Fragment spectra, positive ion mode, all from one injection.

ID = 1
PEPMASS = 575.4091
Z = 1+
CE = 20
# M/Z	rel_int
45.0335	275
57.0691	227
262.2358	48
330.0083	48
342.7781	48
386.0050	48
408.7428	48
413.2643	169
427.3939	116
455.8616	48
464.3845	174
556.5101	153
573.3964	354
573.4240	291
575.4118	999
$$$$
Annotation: By mass alone: 57.0691 C4H9+, 45.0335 C2H5O+. No formula scored well. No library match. Retention time: 19.1 min.

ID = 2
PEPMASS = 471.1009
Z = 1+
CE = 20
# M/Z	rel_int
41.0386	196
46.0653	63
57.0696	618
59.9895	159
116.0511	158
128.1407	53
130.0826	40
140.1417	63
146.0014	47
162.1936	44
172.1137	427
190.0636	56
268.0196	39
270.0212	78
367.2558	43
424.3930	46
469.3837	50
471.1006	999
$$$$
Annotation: By mass alone: 57.0696 C4H9+, 46.0653 C2H8N+, 41.0386 C3H5+. No formula scored well. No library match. Retention time: 19.1 min.

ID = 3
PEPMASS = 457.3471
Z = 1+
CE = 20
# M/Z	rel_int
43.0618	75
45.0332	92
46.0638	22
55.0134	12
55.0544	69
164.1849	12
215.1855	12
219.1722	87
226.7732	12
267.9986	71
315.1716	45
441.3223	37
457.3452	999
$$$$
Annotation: By mass alone: 55.0544 C4H7+, 45.0332 C2H5O+. No formula scored well. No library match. Retention time: 19.1 min.

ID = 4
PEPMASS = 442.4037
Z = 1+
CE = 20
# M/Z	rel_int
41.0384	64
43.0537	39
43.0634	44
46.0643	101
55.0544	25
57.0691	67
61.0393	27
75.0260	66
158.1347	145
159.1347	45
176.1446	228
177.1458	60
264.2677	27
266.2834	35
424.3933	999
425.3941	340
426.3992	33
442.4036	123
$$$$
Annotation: Mass differences fit H2O to 424.3933. By mass alone: 57.0691 C4H9+, 46.0643 C2H8N+, 41.0384 C3H5+. No formula scored well. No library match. Retention time: 19.1 min.

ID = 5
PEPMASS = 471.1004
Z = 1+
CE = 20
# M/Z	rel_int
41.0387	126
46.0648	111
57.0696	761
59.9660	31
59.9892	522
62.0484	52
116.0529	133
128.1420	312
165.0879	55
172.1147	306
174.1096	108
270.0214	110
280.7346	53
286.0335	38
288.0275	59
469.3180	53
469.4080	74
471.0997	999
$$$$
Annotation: By mass alone: 128.1420 C8H18N+, 57.0696 C4H9+, 46.0648 C2H8N+, 41.0387 C3H5+. No formula scored well. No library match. Retention time: 19.1 min.

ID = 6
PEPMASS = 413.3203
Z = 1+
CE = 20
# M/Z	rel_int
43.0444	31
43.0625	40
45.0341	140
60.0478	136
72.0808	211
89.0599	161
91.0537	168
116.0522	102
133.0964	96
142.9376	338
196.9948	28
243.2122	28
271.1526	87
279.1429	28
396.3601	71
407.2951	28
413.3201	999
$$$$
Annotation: By mass alone: 133.0964 C5H13N2O2+, 91.0537 C7H7+, 72.0808 C4H10N+. No formula scored well. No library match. The spectrum may be mixed. Retention time: 19.1 min.

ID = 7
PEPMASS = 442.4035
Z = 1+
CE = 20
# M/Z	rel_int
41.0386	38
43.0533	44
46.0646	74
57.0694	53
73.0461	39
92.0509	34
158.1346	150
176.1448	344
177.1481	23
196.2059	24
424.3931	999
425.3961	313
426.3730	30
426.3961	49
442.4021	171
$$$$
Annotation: Mass differences fit H2O to 424.3931. By mass alone: 57.0694 C4H9+, 46.0646 C2H8N+. No formula scored well. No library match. Retention time: 19.1 min.

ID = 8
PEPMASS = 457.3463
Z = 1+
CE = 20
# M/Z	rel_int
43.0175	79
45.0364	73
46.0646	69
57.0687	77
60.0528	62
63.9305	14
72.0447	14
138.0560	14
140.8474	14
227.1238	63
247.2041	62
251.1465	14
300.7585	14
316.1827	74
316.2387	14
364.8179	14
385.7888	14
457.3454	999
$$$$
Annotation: By mass alone: 46.0646 C2H8N+, 43.0175 C2H3O+. No formula scored well. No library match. Retention time: 19.1 min.

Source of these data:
Source: Homo sapiens
Mass spectrometer: Bruker TIMS tof MS
Preparation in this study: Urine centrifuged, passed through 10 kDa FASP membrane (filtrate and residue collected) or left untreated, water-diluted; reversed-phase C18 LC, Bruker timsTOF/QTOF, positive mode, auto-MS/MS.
Extract: FASP residue (concentrate)
Material: urine
This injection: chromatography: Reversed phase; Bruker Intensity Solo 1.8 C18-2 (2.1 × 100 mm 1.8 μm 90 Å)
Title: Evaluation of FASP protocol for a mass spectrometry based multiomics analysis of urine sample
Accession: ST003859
